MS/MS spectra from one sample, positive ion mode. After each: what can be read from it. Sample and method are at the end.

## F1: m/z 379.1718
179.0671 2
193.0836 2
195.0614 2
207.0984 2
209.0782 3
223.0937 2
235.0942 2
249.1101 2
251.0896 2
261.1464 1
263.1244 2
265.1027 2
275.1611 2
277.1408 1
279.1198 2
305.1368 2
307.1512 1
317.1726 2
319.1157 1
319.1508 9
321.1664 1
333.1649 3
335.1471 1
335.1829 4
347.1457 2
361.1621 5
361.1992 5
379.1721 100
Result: Tentative composition C18H28NaO7+. Confidence 0.59. RT = 345 s.
Peak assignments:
- 379.1721 C18H28NaO7+ (precursor)
- 347.1457 C17H24NaO6+ (loss of CH4O)
- 333.1649 C17H26NaO5+ (loss of CH2O2)
- 321.1664 C16H26NaO5+ (loss of C2H2O2)
- 319.1508 C16H24NaO5+ (loss of C2H4O2)
- 307.1512 C15H24NaO5+ (loss of C3H4O2)
- 305.1368 C17H21O5+ (loss of CH7NaO2)
- 279.1198 C13H20NaO5+ (loss of C5H8O2)
- 277.1408 C14H22NaO4+ (loss of C4H6O3)
- 275.1611 C15H24NaO3+ (loss of C3H4O4)
- 265.1027 C12H18NaO5+ (loss of C6H10O2)
- 263.1244 C13H20NaO4+ (loss of C5H8O3)
- 251.0896 C13H15O5+ (loss of C5H13NaO2)
- 223.0937 C10H16NaO4+ (loss of C8H12O3)
- 209.0782 C9H14NaO4+ (loss of C9H14O3)
- 207.0984 C10H16NaO3+ (loss of C8H12O4)
- 195.0614 C8H12NaO4+ (loss of C10H16O3)
- 193.0836 C9H14NaO3+ (loss of C9H14O4)
- 179.0671 C8H12NaO3+

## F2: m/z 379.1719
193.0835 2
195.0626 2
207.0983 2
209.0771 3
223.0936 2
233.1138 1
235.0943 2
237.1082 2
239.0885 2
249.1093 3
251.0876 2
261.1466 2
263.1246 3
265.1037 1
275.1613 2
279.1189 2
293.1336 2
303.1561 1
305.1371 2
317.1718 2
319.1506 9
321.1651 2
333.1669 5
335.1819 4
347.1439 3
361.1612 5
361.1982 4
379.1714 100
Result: Tentative composition C18H28NaO7+. Confidence 0.59. RT = 347 s.
Peak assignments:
- 379.1714 C18H28NaO7+ (precursor)
- 361.1612 C18H26NaO6+ (loss of H2O)
- 347.1439 C17H24NaO6+ (loss of CH4O)
- 335.1819 C17H28NaO5+ (loss of CO2)
- 333.1669 C17H26NaO5+ (loss of CH2O2)
- 321.1651 C16H26NaO5+ (loss of C2H2O2)
- 319.1506 C16H24NaO5+ (loss of C2H4O2)
- 317.1718 C17H26NaO4+ (loss of CH2O3)
- 305.1371 C17H21O5+ (loss of CH7NaO2)
- 303.1561 C16H24NaO4+ (loss of C2H4O3)
- 279.1189 C13H20NaO5+ (loss of C5H8O2)
- 275.1613 C15H24NaO3+ (loss of C3H4O4)
- 265.1037 C12H18NaO5+ (loss of C6H10O2)
- 263.1246 C13H20NaO4+ (loss of C5H8O3)
- 261.1466 C16H21O3+ (loss of C2H7NaO4)
- 251.0876 C11H16NaO5+ (loss of C7H12O2)
- 249.1093 C12H18NaO4+ (loss of C6H10O3)
- 239.0885 C10H16NaO5+ (loss of C8H12O2)
- 237.1082 C11H18NaO4+ (loss of C7H10O3)
- 233.1138 C12H18NaO3+ (loss of C6H10O4)
- 223.0936 C10H16NaO4+ (loss of C8H12O3)
- 209.0771 C9H14NaO4+ (loss of C9H14O3)
- 207.0983 C10H16NaO3+ (loss of C8H12O4)
- 195.0626 C8H12NaO4+ (loss of C10H16O3)
- 193.0835 C9H14NaO3+ (loss of C9H14O4)

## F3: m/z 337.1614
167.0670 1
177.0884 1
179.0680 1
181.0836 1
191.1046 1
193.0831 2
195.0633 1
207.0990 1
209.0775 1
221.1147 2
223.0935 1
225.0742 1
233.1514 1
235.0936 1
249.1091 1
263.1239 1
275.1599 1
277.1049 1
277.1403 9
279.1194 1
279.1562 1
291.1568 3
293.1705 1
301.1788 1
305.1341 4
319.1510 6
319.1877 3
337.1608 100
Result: Tentative composition C16H26NaO6+. A better scan would help confirm this. Confidence 0.76. RT = 348 s.
Peak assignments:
- 337.1608 C16H26NaO6+ (precursor)
- 319.1510 C16H24NaO5+ (loss of H2O)
- 305.1341 C15H22NaO5+ (loss of CH4O)
- 293.1705 C15H26NaO4+ (loss of CO2)
- 279.1562 C14H24NaO4+ (loss of C2H2O2)
- 279.1194 C13H20NaO5+ (loss of C3H6O)
- 277.1403 C14H22NaO4+ (loss of C2H4O2)
- 275.1599 C15H24NaO3+ (loss of CH2O3)
- 263.1239 C13H20NaO4+ (loss of C3H6O2)
- 249.1091 C12H18NaO4+ (loss of C4H8O2)
- 235.0936 C11H16NaO4+ (loss of C5H10O2)
- 225.0742 C11H13O5+ (loss of C5H13NaO)
- 223.0935 C10H16NaO4+ (loss of C6H10O2)
- 221.1147 C11H18NaO3+ (loss of C5H8O3)
- 209.0775 C9H14NaO4+ (loss of C7H12O2)
- 207.0990 C10H16NaO3+ (loss of C6H10O3)
- 193.0831 C9H14NaO3+ (loss of C7H12O3)
- 181.0836 C8H14NaO3+ (loss of C8H12O3)
- 179.0680 C8H12NaO3+ (loss of C8H14O3)
- 177.0884 C9H14NaO2+ (loss of C7H12O4)
- 167.0670 C7H12NaO3+ (loss of C9H14O3)

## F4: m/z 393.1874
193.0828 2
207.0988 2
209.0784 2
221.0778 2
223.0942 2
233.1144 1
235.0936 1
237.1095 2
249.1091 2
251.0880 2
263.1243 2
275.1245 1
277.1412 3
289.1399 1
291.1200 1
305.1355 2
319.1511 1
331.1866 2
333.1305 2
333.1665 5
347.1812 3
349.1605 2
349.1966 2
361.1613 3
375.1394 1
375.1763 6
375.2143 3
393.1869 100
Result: Tentative composition C19H30NaO7+. Confidence 0.56. RT = 348 s.
Peak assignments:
- 393.1869 C19H30NaO7+ (precursor)
- 375.1763 C19H28NaO6+ (loss of H2O)
- 361.1613 C18H26NaO6+ (loss of CH4O)
- 349.1966 C18H30NaO5+ (loss of CO2)
- 349.1605 C17H26NaO6+ (loss of C2H4O)
- 347.1812 C18H28NaO5+ (loss of CH2O2)
- 333.1665 C17H26NaO5+ (loss of C2H4O2)
- 333.1305 C16H22NaO6+ (loss of C3H8O)
- 331.1866 C18H28NaO4+ (loss of CH2O3)
- 319.1511 C16H24NaO5+ (loss of C3H6O2)
- 305.1355 C15H22NaO5+ (loss of C4H8O2)
- 291.1200 C14H20NaO5+ (loss of C5H10O2)
- 289.1399 C15H22NaO4+ (loss of C4H8O3)
- 275.1245 C14H20NaO4+ (loss of C5H10O3)
- 263.1243 C13H20NaO4+ (loss of C6H10O3)
- 251.0880 C11H16NaO5+ (loss of C8H14O2)
- 249.1091 C12H18NaO4+ (loss of C7H12O3)
- 237.1095 C11H18NaO4+ (loss of C8H12O3)
- 235.0936 C11H16NaO4+ (loss of C8H14O3)
- 233.1144 C12H18NaO3+ (loss of C7H12O4)
- 221.0778 C10H14NaO4+ (loss of C9H16O3)
- 209.0784 C9H14NaO4+ (loss of C10H16O3)
- 207.0988 C10H16NaO3+ (loss of C9H14O4)
- 193.0828 C9H14NaO3+

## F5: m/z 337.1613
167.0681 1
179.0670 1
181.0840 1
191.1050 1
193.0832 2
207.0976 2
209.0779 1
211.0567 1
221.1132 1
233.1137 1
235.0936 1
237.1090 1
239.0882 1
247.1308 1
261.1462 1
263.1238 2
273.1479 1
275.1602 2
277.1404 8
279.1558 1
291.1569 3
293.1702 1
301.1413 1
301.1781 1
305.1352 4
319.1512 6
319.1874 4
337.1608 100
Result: Tentative composition C16H26NaO6+. A better scan would help confirm this. Confidence 0.79. RT = 350 s.
Peak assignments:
- 337.1608 C16H26NaO6+ (precursor)
- 319.1512 C16H24NaO5+ (loss of H2O)
- 305.1352 C15H22NaO5+ (loss of CH4O)
- 293.1702 C15H26NaO4+ (loss of CO2)
- 279.1558 C14H24NaO4+ (loss of C2H2O2)
- 277.1404 C14H22NaO4+ (loss of C2H4O2)
- 275.1602 C15H24NaO3+ (loss of CH2O3)
- 263.1238 C13H20NaO4+ (loss of C3H6O2)
- 239.0882 C10H16NaO5+ (loss of C6H10O)
- 237.1090 C11H18NaO4+ (loss of C5H8O2)
- 235.0936 C11H16NaO4+ (loss of C5H10O2)
- 233.1137 C12H18NaO3+ (loss of C4H8O3)
- 221.1132 C11H18NaO3+ (loss of C5H8O3)
- 211.0567 C8H12NaO5+ (loss of C8H14O)
- 209.0779 C9H14NaO4+ (loss of C7H12O2)
- 207.0976 C10H16NaO3+ (loss of C6H10O3)
- 193.0832 C9H14NaO3+ (loss of C7H12O3)
- 191.1050 C12H15O2+ (loss of C4H11NaO4)
- 179.0670 C8H12NaO3+ (loss of C8H14O3)
- 167.0681 C7H12NaO3+ (loss of C9H14O3)

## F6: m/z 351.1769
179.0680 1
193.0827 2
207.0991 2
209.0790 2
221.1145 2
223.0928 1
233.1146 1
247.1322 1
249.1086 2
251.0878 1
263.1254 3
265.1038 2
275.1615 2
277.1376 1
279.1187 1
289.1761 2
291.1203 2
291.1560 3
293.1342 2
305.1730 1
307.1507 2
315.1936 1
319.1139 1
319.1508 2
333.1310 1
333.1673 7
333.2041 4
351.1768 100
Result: Tentative composition C17H28NaO6+. A better scan would help confirm this. Confidence 0.87. RT = 353 s.
Peak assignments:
- 351.1768 C17H28NaO6+ (precursor)
- 319.1508 C16H24NaO5+ (loss of CH4O)
- 307.1507 C15H24NaO5+ (loss of C2H4O)
- 293.1342 C14H22NaO5+ (loss of C3H6O)
- 291.1560 C15H24NaO4+ (loss of C2H4O2)
- 289.1761 C16H26NaO3+ (loss of CH2O3)
- 279.1187 C13H20NaO5+ (loss of C4H8O)
- 275.1615 C15H24NaO3+ (loss of C2H4O3)
- 265.1038 C12H18NaO5+ (loss of C5H10O)
- 251.0878 C11H16NaO5+ (loss of C6H12O)
- 249.1086 C12H18NaO4+ (loss of C5H10O2)
- 247.1322 C15H19O3+ (loss of C2H9NaO3)
- 233.1146 C12H18NaO3+ (loss of C5H10O3)
- 223.0928 C10H16NaO4+ (loss of C7H12O2)
- 221.1145 C11H18NaO3+ (loss of C6H10O3)
- 209.0790 C11H13O4+ (loss of C6H15NaO2)
- 207.0991 C10H16NaO3+ (loss of C7H12O3)
- 193.0827 C9H14NaO3+ (loss of C8H14O3)
- 179.0680 C8H12NaO3+ (loss of C9H16O3)

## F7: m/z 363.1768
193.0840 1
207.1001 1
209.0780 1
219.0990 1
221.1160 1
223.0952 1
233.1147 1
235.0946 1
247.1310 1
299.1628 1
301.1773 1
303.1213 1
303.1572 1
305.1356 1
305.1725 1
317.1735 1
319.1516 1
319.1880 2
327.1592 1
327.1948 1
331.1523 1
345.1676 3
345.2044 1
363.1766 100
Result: C18H28NaO6+; most likely C18H28O6 as [M+Na]+. No structure assigned. RT = 355 s

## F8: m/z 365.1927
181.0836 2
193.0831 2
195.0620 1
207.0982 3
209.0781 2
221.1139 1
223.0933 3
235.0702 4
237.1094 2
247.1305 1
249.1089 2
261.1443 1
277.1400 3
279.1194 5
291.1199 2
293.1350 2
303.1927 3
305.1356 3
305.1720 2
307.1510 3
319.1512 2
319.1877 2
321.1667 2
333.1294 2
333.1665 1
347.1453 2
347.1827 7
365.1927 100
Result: C18H30NaO6+; most likely C18H30O6 as [M+Na]+. No structure assigned. Confidence 0.72. RT = 357 s.
Peak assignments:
- 365.1927 C18H30NaO6+ (precursor)
- 347.1827 C18H28NaO5+ (loss of H2O)
- 333.1665 C17H26NaO5+ (loss of CH4O)
- 321.1667 C16H26NaO5+ (loss of C2H4O)
- 319.1877 C17H28NaO4+ (loss of CH2O2)
- 319.1512 C16H24NaO5+ (loss of C2H6O)
- 307.1510 C15H24NaO5+ (loss of C3H6O)
- 305.1720 C16H26NaO4+ (loss of C2H4O2)
- 305.1356 C15H22NaO5+ (loss of C3H8O)
- 303.1927 C17H28NaO3+ (loss of CH2O3)
- 293.1350 C14H22NaO5+ (loss of C4H8O)
- 291.1199 C14H20NaO5+ (loss of C4H10O)
- 279.1194 C13H20NaO5+ (loss of C5H10O)
- 277.1400 C14H22NaO4+ (loss of C4H8O2)
- 261.1443 C14H22NaO3+ (loss of C4H8O3)
- 249.1089 C12H18NaO4+ (loss of C6H12O2)
- 237.1094 C11H18NaO4+ (loss of C7H12O2)
- 223.0933 C10H16NaO4+ (loss of C8H14O2)
- 221.1139 C11H18NaO3+ (loss of C7H12O3)
- 209.0781 C9H14NaO4+ (loss of C9H16O2)
- 207.0982 C10H16NaO3+ (loss of C8H14O3)
- 195.0620 C8H12NaO4+ (loss of C10H18O2)
- 193.0831 C9H14NaO3+ (loss of C9H16O3)
- 181.0836 C8H14NaO3+ (loss of C10H16O3)

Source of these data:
Source given for the study: environmental samples
MS platform: LTQ Orbitrap Elite
Sample: material: sea spray aerosol on filter
Dataset: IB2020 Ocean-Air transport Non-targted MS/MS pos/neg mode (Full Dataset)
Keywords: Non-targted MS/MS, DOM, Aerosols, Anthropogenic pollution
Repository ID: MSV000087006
